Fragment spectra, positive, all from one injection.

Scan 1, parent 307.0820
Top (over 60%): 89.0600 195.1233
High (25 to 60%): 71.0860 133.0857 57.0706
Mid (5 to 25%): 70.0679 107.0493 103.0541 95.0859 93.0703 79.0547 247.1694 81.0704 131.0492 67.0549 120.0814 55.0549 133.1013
Best ion formula, uncertain: C15H15O7+. This spectrum alone may not be enough to confirm it. Confidence 0.70. Retention time: 359 s.
Peak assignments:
  55.0549 C4H7+
  57.0706 C4H9+
  67.0549 C5H7+
  79.0547 C6H7+
  81.0704 C6H9+
  89.0600 C4H9O2+
  93.0703 C7H9+
  95.0859 C7H11+
  103.0541 C8H7+
  107.0493 C7H7O+
  131.0492 C9H7O+

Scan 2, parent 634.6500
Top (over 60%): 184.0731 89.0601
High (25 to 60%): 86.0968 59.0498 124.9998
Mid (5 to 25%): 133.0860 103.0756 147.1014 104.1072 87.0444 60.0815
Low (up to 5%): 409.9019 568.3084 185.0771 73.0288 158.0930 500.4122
Small ions: 104.1072 C5H14NO+, 89.0601 C4H9O2+, 87.0444 C4H7O2+, 86.0968 C5H12N+, 60.0815 C3H10N+, 59.0498 C3H7O+. Possible markers: 104.1072 (choline), 89.0601 (polyethylene glycol unit). No formula scored well. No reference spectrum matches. Retention time: 360 s.

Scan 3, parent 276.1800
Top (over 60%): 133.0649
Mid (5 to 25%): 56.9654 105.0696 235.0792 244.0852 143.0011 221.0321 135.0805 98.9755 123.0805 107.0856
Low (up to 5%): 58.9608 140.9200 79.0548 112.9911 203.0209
Best ion formula, uncertain: C13H26NO5+. This scan alone may not settle the call. Confidence 0.78. Retention time: 361 s.
Peak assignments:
  79.0548 C6H7+
  105.0696 C8H9+
  107.0856 C8H11+
  123.0805 C8H11O+
  133.0649 C9H9O+
  135.0805 C9H11O+

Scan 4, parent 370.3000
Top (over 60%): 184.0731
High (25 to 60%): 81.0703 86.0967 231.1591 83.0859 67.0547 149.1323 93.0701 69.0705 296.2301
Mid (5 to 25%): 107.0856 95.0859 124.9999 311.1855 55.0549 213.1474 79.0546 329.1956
Small ions: 107.0856 C8H11+, 95.0859 C7H11+, 93.0701 C7H9+, 86.0967 C5H12N+, 83.0859 C6H11+, 81.0703 C6H9+, 79.0546 C6H7+, 69.0705 C5H9+, 67.0547 C5H7+, 55.0549 C4H7+. No formula scored well. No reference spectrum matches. Retention time: 370 s.

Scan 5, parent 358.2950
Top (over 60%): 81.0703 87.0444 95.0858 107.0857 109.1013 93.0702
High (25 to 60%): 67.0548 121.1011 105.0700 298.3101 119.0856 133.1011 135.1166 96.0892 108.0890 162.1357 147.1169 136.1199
Ion formula C20H40NO4+; adduct and structure open. This scan alone may not settle the call. Confidence 0.97. Retention time: 381 s.
Peak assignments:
  67.0548 C5H7+
  81.0703 C6H9+
  87.0444 C4H7O2+
  93.0702 C7H9+
  95.0858 C7H11+
  105.0700 C8H9+
  107.0857 C8H11+
  109.1013 C8H13+
  119.0856 C9H11+
  121.1011 C9H13+
  133.1011 C10H13+
  135.1166 C10H15+
  147.1169 C11H15+

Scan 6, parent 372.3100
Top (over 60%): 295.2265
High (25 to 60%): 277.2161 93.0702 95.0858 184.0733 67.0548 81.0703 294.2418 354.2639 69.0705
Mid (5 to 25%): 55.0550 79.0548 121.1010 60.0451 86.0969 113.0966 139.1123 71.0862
Formula candidates: C21H42NO4+ (95% of fragment height). Under C21H42NO4+: fragments: 295.2265 C18H31O3+, 294.2418 C18H32NO2+, 277.2161 C18H29O2+, 139.1123 C9H15O+, 121.1010 C9H13+, 113.0966 C7H13O+, 95.0858 C7H11+, 93.0702 C7H9+, 81.0703 C6H9+, 79.0548 C6H7+, 71.0862 C5H11+, 69.0705 C5H9+, 67.0548 C5H7+, 55.0550 C4H7+. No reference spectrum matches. Retention time: 387 s.

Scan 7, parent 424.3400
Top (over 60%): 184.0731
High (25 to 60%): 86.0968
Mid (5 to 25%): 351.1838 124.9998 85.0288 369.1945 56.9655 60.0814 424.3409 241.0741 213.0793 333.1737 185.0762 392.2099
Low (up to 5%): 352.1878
Small ions: 86.0968 C5H12N+, 85.0288 C4H5O2+, 60.0814 C3H10N+. No formula scored well. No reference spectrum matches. Retention time: 389 s.

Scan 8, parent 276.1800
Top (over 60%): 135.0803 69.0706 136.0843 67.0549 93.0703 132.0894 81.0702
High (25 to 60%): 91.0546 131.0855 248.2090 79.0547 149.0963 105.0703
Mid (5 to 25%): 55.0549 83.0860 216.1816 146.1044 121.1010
Best ion formula, uncertain: C13H26NO5+. This scan alone may not settle the call. Confidence 0.80. Retention time: 390 s.
Peak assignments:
  55.0549 C4H7+
  67.0549 C5H7+
  69.0706 C5H9+
  79.0547 C6H7+
  81.0702 C6H9+
  83.0860 C6H11+
  91.0546 C7H7+
  93.0703 C7H9+
  105.0703 C8H9+
  121.1010 C9H13+
  131.0855 C10H11+
  135.0803 C9H11O+
  149.0963 C10H13O+

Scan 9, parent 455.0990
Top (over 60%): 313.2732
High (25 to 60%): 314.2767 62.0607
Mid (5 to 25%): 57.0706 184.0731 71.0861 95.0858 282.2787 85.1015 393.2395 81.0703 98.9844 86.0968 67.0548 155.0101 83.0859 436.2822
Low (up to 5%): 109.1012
Small ions: 95.0858 C7H11+, 86.0968 C5H12N+, 85.1015 C6H13+, 83.0859 C6H11+, 81.0703 C6H9+, 71.0861 C5H11+, 67.0548 C5H7+, 62.0607 C2H8NO+, 57.0706 C4H9+. No formula scored well. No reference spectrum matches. Retention time: 392 s.

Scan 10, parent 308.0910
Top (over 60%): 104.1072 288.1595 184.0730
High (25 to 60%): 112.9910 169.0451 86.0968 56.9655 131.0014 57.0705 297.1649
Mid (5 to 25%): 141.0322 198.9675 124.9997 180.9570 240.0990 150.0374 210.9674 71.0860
Small ions: 104.1072 C5H14NO+, 86.0968 C5H12N+, 71.0860 C5H11+, 57.0705 C4H9+. Possible markers: 104.1072 (choline). No formula scored well. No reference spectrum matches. Retention time: 395 s.

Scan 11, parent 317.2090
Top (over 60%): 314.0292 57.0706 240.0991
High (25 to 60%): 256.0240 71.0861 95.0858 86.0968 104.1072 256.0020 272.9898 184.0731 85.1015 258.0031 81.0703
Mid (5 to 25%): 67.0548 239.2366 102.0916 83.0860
Small ions: 104.1072 C5H14NO+, 95.0858 C7H11+, 86.0968 C5H12N+, 85.1015 C6H13+, 83.0860 C6H11+, 81.0703 C6H9+, 71.0861 C5H11+, 67.0548 C5H7+, 57.0706 C4H9+. Possible markers: 104.1072 (choline). No formula scored well. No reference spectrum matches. Retention time: 398 s.

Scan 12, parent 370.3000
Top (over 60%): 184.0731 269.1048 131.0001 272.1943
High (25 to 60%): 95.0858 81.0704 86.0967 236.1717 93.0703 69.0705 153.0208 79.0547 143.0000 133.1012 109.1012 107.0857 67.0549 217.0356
Small ions: 107.0857 C8H11+, 95.0858 C7H11+, 93.0703 C7H9+, 86.0967 C5H12N+, 81.0704 C6H9+, 79.0547 C6H7+, 69.0705 C5H9+, 67.0549 C5H7+. No formula scored well. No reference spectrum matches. Retention time: 399 s.

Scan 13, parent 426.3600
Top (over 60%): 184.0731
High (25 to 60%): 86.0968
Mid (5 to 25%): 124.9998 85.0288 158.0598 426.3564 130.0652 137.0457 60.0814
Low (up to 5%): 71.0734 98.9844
Small ions: 86.0968 C5H12N+, 85.0288 C4H5O2+, 60.0814 C3H10N+. No formula scored well. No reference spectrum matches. Retention time: 407 s.

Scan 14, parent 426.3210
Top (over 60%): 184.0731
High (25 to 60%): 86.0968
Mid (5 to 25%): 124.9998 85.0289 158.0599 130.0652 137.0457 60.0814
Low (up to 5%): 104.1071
Small ions: 86.0968 C5H12N+, 85.0289 C4H5O2+, 60.0814 C3H10N+. No formula scored well. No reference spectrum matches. Retention time: 408 s.

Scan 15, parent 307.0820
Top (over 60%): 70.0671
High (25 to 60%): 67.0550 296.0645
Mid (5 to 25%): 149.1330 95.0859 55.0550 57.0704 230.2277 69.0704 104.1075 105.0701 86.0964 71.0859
Small ions: 105.0701 C8H9+, 104.1075 C5H14NO+, 95.0859 C7H11+, 86.0964 C5H12N+, 71.0859 C5H11+, 69.0704 C5H9+, 67.0550 C5H7+, 57.0704 C4H9+, 55.0550 C4H7+. Possible markers: 104.1075 (choline), 86.0964 (leucine or isoleucine immonium). No formula scored well. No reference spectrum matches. Retention time: 412 s.

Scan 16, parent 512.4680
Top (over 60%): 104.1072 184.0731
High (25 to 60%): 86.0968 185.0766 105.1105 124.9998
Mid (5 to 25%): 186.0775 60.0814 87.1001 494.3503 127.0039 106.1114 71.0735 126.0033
Small ions: 104.1072 C5H14NO+, 86.0968 C5H12N+, 60.0814 C3H10N+. Possible markers: 104.1072 (choline). No formula scored well. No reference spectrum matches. Retention time: 412 s.

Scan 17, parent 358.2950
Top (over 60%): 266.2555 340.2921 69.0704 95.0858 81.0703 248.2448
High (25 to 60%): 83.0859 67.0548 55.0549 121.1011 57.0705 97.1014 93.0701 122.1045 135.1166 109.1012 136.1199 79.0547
Best ion formula, uncertain: C20H40NO4+. This scan alone may not settle the call. Confidence 0.75. Retention time: 415 s.
Peak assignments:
  55.0549 C4H7+
  57.0705 C4H9+
  67.0548 C5H7+
  69.0704 C5H9+
  79.0547 C6H7+
  81.0703 C6H9+
  83.0859 C6H11+
  93.0701 C7H9+
  95.0858 C7H11+
  97.1014 C7H13+
  109.1012 C8H13+
  121.1011 C9H13+
  135.1166 C10H15+

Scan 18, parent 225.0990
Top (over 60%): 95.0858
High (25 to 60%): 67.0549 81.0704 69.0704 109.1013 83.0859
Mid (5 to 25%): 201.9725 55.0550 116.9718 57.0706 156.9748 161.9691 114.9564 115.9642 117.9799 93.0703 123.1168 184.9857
Likely inorganic or metal-containing ion. This scan alone may not settle the call. Confidence 0.78. Retention time: 417 s.

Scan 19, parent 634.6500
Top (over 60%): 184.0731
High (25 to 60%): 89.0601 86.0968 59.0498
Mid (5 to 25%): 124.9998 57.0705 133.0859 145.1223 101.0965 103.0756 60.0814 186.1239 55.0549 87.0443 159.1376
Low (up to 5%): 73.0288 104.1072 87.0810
Small ions: 89.0601 C4H9O2+, 87.0443 C4H7O2+, 86.0968 C5H12N+, 60.0814 C3H10N+, 59.0498 C3H7O+, 57.0705 C4H9+, 55.0549 C4H7+. Possible markers: 89.0601 (polyethylene glycol unit). No formula scored well. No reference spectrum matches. Retention time: 421 s.

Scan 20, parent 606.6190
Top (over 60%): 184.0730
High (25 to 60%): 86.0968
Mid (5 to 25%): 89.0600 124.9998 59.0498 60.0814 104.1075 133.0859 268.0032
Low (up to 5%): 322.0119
Small ions: 104.1075 C5H14NO+, 89.0600 C4H9O2+, 86.0968 C5H12N+, 60.0814 C3H10N+, 59.0498 C3H7O+. Possible markers: 89.0600 (polyethylene glycol unit). No formula scored well. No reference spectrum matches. Retention time: 423 s.

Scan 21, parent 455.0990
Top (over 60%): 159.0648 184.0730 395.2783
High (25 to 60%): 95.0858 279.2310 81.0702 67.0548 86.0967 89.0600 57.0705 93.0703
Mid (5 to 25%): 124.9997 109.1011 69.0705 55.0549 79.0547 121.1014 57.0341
Small ions: 121.1014 C9H13+, 95.0858 C7H11+, 93.0703 C7H9+, 89.0600 C4H9O2+, 86.0967 C5H12N+, 81.0702 C6H9+, 79.0547 C6H7+, 69.0705 C5H9+, 67.0548 C5H7+, 57.0705 C4H9+, 57.0341 C3H5O+, 55.0549 C4H7+. Possible markers: 89.0600 (polyethylene glycol unit). No formula scored well. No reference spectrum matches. Retention time: 429 s.

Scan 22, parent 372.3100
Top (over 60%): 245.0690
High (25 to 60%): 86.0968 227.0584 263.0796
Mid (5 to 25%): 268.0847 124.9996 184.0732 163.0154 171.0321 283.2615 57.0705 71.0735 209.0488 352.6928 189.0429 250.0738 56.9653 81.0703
Ion formula C21H42NO4+; adduct and structure open. This scan alone may not settle the call. Some main peaks are unassigned, so the spectrum may be mixed. Retention time: 434 s.

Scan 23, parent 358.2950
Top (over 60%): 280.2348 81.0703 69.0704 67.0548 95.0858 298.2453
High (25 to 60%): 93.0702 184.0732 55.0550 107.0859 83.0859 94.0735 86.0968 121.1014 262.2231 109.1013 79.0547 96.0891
Small ions: 121.1014 C9H13+, 109.1013 C8H13+, 107.0859 C8H11+, 95.0858 C7H11+, 93.0702 C7H9+, 86.0968 C5H12N+, 83.0859 C6H11+, 81.0703 C6H9+, 79.0547 C6H7+, 69.0704 C5H9+, 67.0548 C5H7+, 55.0550 C4H7+. No formula scored well. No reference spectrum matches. Retention time: 439 s.

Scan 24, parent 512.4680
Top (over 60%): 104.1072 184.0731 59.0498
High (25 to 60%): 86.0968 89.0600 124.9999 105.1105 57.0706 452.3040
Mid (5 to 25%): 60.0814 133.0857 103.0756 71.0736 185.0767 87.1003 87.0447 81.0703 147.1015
Small ions: 104.1072 C5H14NO+, 89.0600 C4H9O2+, 87.0447 C4H7O2+, 86.0968 C5H12N+, 81.0703 C6H9+, 60.0814 C3H10N+, 59.0498 C3H7O+, 57.0706 C4H9+. Possible markers: 104.1072 (choline), 89.0600 (polyethylene glycol unit). No formula scored well. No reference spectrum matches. Retention time: 440 s.

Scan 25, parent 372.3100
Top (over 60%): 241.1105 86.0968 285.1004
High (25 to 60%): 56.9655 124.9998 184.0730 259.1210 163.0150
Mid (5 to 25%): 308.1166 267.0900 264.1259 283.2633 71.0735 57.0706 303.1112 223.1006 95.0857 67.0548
Small ions: 95.0857 C7H11+, 86.0968 C5H12N+, 67.0548 C5H7+, 57.0706 C4H9+. No formula scored well. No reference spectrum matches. Retention time: 463 s.

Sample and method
Organism or sample type: Papio
Instrument: Q Exactive
Preparation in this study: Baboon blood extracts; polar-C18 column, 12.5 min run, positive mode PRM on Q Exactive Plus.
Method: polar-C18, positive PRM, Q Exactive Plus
Material: blood
Title: Massive UTEP BB Pos PRM 04192019
MassIVE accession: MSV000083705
